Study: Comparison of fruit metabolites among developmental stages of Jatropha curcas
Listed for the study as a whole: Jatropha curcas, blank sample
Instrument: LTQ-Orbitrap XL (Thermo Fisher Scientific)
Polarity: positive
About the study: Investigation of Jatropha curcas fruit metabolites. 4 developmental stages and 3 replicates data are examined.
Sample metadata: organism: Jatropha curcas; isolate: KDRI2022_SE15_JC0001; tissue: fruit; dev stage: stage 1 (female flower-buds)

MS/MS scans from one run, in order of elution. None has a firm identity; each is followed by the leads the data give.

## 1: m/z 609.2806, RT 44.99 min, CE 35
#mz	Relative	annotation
593.2989	4
592.2876	4
578.2714	32
577.3484	8
449.2375	100
448.2252	68	C31H30NO2+
437.2890	10
436.2423	12
398.2338	98	C24H32NO4+
397.2109	58	C23H29N2O4+
369.3143	9
368.2312	8
366.2415	15	C24H32NO2+
365.2064	8	C19H29N2O5+
237.1012	4
236.1611	8
196.2027	7
195.0502	18	C6H11O7+
Identity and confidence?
Tentatively Reserpine, COC(=O)C1C2CC3c4[nH]c5cc(OC)ccc5c4CCN3CC2CC(OC(=O)c2cc(OC)c(OC)c(OC)c2)C1OC (C33H40N2O9, [M+H]+). A better scan would help confirm this.
Structure candidates for C33H40N2O9 [M+H]+, most likely first: 0.52 Reserpine, COC(=O)C1C2CC3c4[nH]c5cc(OC)ccc5c4CCN3CC2CC(OC(=O)c2cc(OC)c(OC)c(OC)c2)C1OC; 0.16 Methoserpidine, COC(=O)C1C2CC3c4[nH]c5ccc(OC)cc5c4CCN3CC2CC(OC(=O)c2cc(OC)c(OC)c(OC)c2)C1OC; 0.32 not listed

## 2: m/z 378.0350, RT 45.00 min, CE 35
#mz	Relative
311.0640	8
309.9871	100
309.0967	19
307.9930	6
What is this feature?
Reads as inorganic or metal-containing ion.

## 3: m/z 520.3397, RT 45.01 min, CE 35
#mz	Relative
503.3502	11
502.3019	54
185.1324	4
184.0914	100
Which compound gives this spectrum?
Ion formula probably C26H51NO7P+. A better scan would help confirm this. Much of the strong signal is not assigned to this ion.

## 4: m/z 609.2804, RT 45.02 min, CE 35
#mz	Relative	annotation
593.1765	4
592.3398	4
578.2334	32	C32H36NO9+ (loss of CH5N)
577.2147	8
449.2080	100
448.2402	75
437.2092	13
436.2244	13
398.2726	94
397.2100	64	C23H29N2O4+
369.2193	9
368.1870	9	C22H26NO4+
366.3020	12
365.2567	10
237.1774	4
236.1060	8	C16H14NO+
196.1852	6
195.1509	20	C11H19N2O+
What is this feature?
Tentatively Reserpine, COC(=O)C1C2CC3c4[nH]c5cc(OC)ccc5c4CCN3CC2CC(OC(=O)c2cc(OC)c(OC)c(OC)c2)C1OC (C33H40N2O9, [M+H]+). A better scan would help confirm this.
Structure candidates for C33H40N2O9 [M+H]+, most likely first: 0.52 Reserpine, COC(=O)C1C2CC3c4[nH]c5cc(OC)ccc5c4CCN3CC2CC(OC(=O)c2cc(OC)c(OC)c(OC)c2)C1OC; 0.16 Methoserpidine, COC(=O)C1C2CC3c4[nH]c5ccc(OC)cc5c4CCN3CC2CC(OC(=O)c2cc(OC)c(OC)c(OC)c2)C1OC; 0.32 not listed

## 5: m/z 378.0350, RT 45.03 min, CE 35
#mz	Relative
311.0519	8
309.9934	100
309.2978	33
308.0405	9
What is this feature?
Reads as inorganic or metal-containing ion. A better scan would help confirm this.

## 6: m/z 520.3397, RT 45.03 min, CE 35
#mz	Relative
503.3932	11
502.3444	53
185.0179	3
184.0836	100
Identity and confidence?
Ion formula C26H51NO7P+; adduct and structure open. A better scan would help confirm this. Much of the strong signal is not assigned to this ion.

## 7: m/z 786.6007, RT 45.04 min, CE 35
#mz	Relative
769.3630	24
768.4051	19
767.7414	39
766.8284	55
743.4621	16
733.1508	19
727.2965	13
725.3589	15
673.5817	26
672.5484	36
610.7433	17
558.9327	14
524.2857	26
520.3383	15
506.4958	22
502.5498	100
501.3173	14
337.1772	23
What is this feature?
Ion formula probably C44H85NO8P+. Much of the strong signal is not assigned to this ion.

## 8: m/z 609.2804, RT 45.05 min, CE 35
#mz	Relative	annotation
593.3668	4
592.3943	5
578.2825	29
577.4285	11
449.2300	94
448.2315	76
437.1915	11	C21H29N2O8+
436.2842	13	C28H38NO3+
398.2589	100
397.2864	66
369.1907	10	C19H29O7+
368.2050	7	C19H30NO6+
366.3140	13
365.2894	8
236.1398	8
224.2460	3
196.2188	6
195.0589	19
What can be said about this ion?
Tentatively Reserpine, COC(=O)C1C2CC3c4[nH]c5cc(OC)ccc5c4CCN3CC2CC(OC(=O)c2cc(OC)c(OC)c(OC)c2)C1OC (C33H40N2O9, [M+H]+). A better scan would help confirm this.
Structure candidates for C33H40N2O9 [M+H]+, most likely first: 0.52 Reserpine, COC(=O)C1C2CC3c4[nH]c5cc(OC)ccc5c4CCN3CC2CC(OC(=O)c2cc(OC)c(OC)c(OC)c2)C1OC; 0.16 Methoserpidine, COC(=O)C1C2CC3c4[nH]c5ccc(OC)cc5c4CCN3CC2CC(OC(=O)c2cc(OC)c(OC)c(OC)c2)C1OC; 0.32 not listed

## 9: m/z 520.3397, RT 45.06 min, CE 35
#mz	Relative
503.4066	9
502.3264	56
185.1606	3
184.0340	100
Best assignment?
Ion formula probably C26H51NO7P+. A better scan would help confirm this. Much of the strong signal is not assigned to this ion.

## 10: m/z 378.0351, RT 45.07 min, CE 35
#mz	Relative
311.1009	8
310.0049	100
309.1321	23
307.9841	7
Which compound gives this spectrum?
Reads as inorganic or metal-containing ion. A better scan would help confirm this.

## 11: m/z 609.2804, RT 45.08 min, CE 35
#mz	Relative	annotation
592.3964	5
578.3098	37
577.5250	10
449.2305	100
448.2271	62	C31H30NO2+
437.2887	13
436.2004	9
435.3566	4
398.2200	98
397.2199	62
369.3079	11
368.2313	8
366.2209	12	C27H28N+
365.2245	9
237.1662	4
236.1654	6	C14H22NO2+
196.1135	6	C14H14N+
195.1617	16
Which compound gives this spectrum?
[M+H]+ of C33H40N2O9; a weak lead is Reserpine, COC(=O)C1C2CC3c4[nH]c5cc(OC)ccc5c4CCN3CC2CC(OC(=O)c2cc(OC)c(OC)c(OC)c2)C1OC or something close to it.
Structure candidates for C33H40N2O9 [M+H]+, most likely first: 0.32 Reserpine, COC(=O)C1C2CC3c4[nH]c5cc(OC)ccc5c4CCN3CC2CC(OC(=O)c2cc(OC)c(OC)c(OC)c2)C1OC; 0.05 Methoserpidine, COC(=O)C1C2CC3c4[nH]c5ccc(OC)cc5c4CCN3CC2CC(OC(=O)c2cc(OC)c(OC)c(OC)c2)C1OC; 0.63 not listed

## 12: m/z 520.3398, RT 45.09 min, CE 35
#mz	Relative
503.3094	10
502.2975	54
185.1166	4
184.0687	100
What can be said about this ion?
Ion formula probably C26H51NO7P+. A better scan would help confirm this. Much of the strong signal is not assigned to this ion.

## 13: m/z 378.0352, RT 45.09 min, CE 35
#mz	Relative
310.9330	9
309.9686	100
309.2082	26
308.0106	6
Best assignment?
Reads as inorganic or metal-containing ion.

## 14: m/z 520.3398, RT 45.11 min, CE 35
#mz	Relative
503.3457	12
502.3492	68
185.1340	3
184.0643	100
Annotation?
Ion formula probably C26H51NO7P+.

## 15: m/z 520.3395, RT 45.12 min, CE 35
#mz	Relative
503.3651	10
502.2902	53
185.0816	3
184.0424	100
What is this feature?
Ion formula probably C26H51NO7P+. A better scan would help confirm this.
